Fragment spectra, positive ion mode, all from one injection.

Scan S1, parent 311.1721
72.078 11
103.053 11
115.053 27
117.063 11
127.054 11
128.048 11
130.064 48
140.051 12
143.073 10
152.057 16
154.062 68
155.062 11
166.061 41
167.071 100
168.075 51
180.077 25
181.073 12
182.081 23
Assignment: Likely formula C19H22N2O2 ([M+H]+, ion C19H23N2O2+). Some main peaks are unassigned, so the spectrum may be mixed. tR 1.5 min.

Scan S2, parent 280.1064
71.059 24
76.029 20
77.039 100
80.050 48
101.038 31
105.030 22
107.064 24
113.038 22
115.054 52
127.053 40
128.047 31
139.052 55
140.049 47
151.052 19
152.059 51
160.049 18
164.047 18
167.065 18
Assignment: By mass alone: 80.050 C5H6N+, 77.039 C6H5+, 71.059 C3H7N2+. tR 1.5 min.

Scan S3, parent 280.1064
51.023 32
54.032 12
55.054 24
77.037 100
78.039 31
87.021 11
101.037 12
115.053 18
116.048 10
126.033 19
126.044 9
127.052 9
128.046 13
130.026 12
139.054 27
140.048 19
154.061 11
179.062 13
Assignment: By mass alone: 55.054 C4H7+, 54.032 C3H4N+. tR 1.5 min.

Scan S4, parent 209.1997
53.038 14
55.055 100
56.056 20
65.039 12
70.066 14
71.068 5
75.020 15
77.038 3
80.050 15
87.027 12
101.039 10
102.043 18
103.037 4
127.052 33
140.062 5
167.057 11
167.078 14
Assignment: Composition C13H25N2+; not identified further. This scan alone may not settle the call. tR 1.5 min.
Ranked candidates for C13H24N2 [M+H]+: N,N'-dicyclohexylmethanimidamide, C(=NC1CCCCC1)NC1CCCCC1, p=0.13 | not listed, p=0.87
Annotated peaks: 80.050 C5H6N+ | 70.066 C4H8N+ | 65.039 C5H5+ | 55.055 C4H7+ | 53.038 C4H5+

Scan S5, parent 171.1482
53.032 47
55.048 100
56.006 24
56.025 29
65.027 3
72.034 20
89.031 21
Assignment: Composition C9H19N2O+; not identified further. This scan alone may not settle the call. Some main peaks are unassigned, so the spectrum may be mixed. tR 1.5 min.

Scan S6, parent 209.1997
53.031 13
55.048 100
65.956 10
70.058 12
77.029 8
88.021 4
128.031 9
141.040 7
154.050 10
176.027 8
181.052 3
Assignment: Best ion formula, uncertain: C13H25N2+. This scan alone may not settle the call. Some main peaks are unassigned, so the spectrum may be mixed. tR 1.5 min.

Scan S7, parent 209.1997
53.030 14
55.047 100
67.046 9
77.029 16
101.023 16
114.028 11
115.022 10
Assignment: Best ion formula, uncertain: C13H25N2+. This scan alone may not settle the call. Some main peaks are unassigned, so the spectrum may be mixed. tR 1.5 min.

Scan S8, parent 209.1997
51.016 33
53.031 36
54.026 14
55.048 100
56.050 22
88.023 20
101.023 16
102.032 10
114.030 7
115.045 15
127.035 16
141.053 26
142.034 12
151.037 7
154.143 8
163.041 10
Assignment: Best ion formula, uncertain: C13H25N2+. This scan alone may not settle the call. Some main peaks are unassigned, so the spectrum may be mixed. tR 1.5 min.

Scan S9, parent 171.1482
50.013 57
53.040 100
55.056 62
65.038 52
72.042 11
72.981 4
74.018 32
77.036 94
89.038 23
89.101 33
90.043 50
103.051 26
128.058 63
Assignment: Composition C9H19N2O+; not identified further. This scan alone may not settle the call. Some main peaks are unassigned, so the spectrum may be mixed. tR 1.6 min.

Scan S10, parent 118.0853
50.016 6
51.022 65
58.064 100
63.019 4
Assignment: Composition C5H12NO2+; not identified further. This scan alone may not settle the call. tR 1.6 min.
Annotated peaks: 58.064 C3H8N+ loss of C2H4O2 | 51.022 C4H3+ loss of CH9NO2

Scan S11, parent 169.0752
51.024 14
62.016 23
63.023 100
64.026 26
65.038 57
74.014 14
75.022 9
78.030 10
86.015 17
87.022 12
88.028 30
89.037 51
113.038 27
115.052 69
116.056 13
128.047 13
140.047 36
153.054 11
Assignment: Tentatively Norharman, c1ccc2c(c1)[nH]c1cnccc12 (C11H8N2, [M+H]+). tR 1.6 min.
Ranked candidates for C11H8N2 [M+H]+: Norharman, c1ccc2c(c1)[nH]c1cnccc12, p=0.52 | C1=Cc2c[nH]c3cccc(c23)C=N1, p=0.04 | not listed, p=0.44
Annotated peaks: 113.038 C9H5+ loss of C2H4N2 | 65.038 C5H5+ | 63.023 C5H3+ | 51.024 C4H3+

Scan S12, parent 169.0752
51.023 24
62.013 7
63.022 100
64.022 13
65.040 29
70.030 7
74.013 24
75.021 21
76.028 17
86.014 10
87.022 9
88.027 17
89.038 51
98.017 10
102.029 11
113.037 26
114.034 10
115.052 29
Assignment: Tentatively Norharman, c1ccc2c(c1)[nH]c1cnccc12 (C11H8N2, [M+H]+). tR 1.6 min.
Ranked candidates for C11H8N2 [M+H]+: Norharman, c1ccc2c(c1)[nH]c1cnccc12, p=0.52 | C1=Cc2c[nH]c3cccc(c23)C=N1, p=0.04 | not listed, p=0.44
Annotated peaks: 115.052 C9H7+ loss of C2H2N2 | 113.037 C9H5+ loss of C2H4N2 | 89.038 C7H5+ loss of C4H4N2 | 65.040 C5H5+ | 63.022 C5H3+ | 51.023 C4H3+

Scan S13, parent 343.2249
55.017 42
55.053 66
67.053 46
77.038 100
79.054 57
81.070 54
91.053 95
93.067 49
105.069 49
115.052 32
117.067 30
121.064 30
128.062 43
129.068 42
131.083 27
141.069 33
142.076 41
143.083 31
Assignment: Likely formula C22H30O3 ([M+H]+, ion C22H31O3+). tR 1.6 min.
Annotated peaks: 141.069 C11H9+ | 129.068 C10H9+ | 121.064 C8H9O+ | 115.052 C9H7+ | 105.069 C8H9+ | 91.053 C7H7+ | 81.070 C6H9+ | 79.054 C6H7+ | 77.038 C6H5+ | 67.053 C5H7+ | 55.053 C4H7+ | 55.017 C3H3O+

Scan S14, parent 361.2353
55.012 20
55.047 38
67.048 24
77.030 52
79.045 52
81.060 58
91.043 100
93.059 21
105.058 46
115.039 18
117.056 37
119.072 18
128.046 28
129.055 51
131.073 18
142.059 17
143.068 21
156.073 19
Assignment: Composition C22H33O4+; not identified further. This scan alone may not settle the call. Some main peaks are unassigned, so the spectrum may be mixed. tR 1.6 min.

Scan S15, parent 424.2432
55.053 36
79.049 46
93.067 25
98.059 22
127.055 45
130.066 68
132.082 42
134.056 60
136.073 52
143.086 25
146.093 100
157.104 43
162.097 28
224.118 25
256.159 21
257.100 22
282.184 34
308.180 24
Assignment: Best ion formula, uncertain: C24H35NNaO4+. This ion alone may not settle the call. tR 1.6 min.
Annotated peaks: 308.180 C15H27NNaO4+ | 146.093 C8H13NNa+ | 143.086 C11H11+ | 136.073 C6H11NNaO+ | 134.056 C6H9NNaO+ | 130.066 C9H8N+ | 127.055 C10H7+ | 55.053 C4H7+

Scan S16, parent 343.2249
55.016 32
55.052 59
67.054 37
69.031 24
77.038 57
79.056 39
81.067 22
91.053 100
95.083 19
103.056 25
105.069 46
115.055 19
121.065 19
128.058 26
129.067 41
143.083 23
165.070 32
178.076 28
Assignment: Likely formula C22H30O3 ([M+H]+, ion C22H31O3+). tR 1.6 min.
Annotated peaks: 165.070 C13H9+ | 121.065 C8H9O+ | 115.055 C9H7+ | 105.069 C8H9+ | 91.053 C7H7+ | 77.038 C6H5+ | 67.054 C5H7+ | 55.016 C3H3O+

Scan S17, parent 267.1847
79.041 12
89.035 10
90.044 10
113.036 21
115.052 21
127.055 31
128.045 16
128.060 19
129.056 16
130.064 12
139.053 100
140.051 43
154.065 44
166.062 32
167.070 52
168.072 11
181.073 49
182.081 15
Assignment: Probably not a sample metabolite as such: calcium adduct ion, CaC14H29NO+. tR 1.7 min.

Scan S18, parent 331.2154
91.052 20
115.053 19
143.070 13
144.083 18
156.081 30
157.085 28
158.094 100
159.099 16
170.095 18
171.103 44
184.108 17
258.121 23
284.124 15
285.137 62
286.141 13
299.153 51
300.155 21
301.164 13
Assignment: Best ion formula, uncertain: C23H27N2+. This scan alone may not settle the call. Some main peaks are unassigned, so the spectrum may be mixed. tR 1.7 min.

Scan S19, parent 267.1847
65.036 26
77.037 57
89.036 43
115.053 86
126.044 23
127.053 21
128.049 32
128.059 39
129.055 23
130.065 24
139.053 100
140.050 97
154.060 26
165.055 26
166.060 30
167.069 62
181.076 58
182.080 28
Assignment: Probably not a sample metabolite as such: calcium adduct ion, CaC14H29NO+. tR 1.7 min.

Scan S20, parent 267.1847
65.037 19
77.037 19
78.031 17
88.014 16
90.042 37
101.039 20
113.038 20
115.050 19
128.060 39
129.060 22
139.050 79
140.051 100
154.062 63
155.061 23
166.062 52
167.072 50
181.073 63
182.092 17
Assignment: Probably not a sample metabolite as such: calcium adduct ion, CaC14H29NO+. tR 1.7 min.

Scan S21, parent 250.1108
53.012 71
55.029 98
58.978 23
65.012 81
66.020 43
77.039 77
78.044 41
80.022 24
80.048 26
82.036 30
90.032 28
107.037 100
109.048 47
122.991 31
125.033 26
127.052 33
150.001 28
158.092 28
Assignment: By mass alone: 77.039 C6H5+, 55.029 C2H3N2+, 53.012 C2HN2+. tR 1.7 min.

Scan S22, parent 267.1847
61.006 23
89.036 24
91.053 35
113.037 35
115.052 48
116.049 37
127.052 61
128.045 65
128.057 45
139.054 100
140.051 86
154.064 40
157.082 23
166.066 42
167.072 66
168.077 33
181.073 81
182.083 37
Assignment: Probably not a sample metabolite as such: calcium adduct ion, CaC14H29NO+. tR 1.7 min.

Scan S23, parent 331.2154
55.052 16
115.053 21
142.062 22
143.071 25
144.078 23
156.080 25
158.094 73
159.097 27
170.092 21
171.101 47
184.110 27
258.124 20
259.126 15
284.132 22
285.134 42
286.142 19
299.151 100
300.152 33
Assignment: Best ion formula, uncertain: C23H27N2+. This scan alone may not settle the call. Some main peaks are unassigned, so the spectrum may be mixed. tR 1.7 min.

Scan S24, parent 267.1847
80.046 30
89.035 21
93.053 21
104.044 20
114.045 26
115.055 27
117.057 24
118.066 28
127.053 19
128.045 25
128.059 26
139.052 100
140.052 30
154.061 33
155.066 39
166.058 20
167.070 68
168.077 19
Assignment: Composition C18H23N2+; not identified further. This scan alone may not settle the call. Some main peaks are unassigned, so the spectrum may be mixed. tR 1.7 min.

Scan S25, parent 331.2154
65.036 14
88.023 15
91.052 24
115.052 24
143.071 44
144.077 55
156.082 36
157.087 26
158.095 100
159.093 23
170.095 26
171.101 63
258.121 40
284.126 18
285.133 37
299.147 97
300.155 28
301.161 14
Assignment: Best ion formula, uncertain: C23H27N2+. Some main peaks are unassigned, so the spectrum may be mixed. tR 1.7 min.

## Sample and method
Organism: Antarctic bacteria
Acquired on: Agilent QTOF
Sample: medium: M1
Study: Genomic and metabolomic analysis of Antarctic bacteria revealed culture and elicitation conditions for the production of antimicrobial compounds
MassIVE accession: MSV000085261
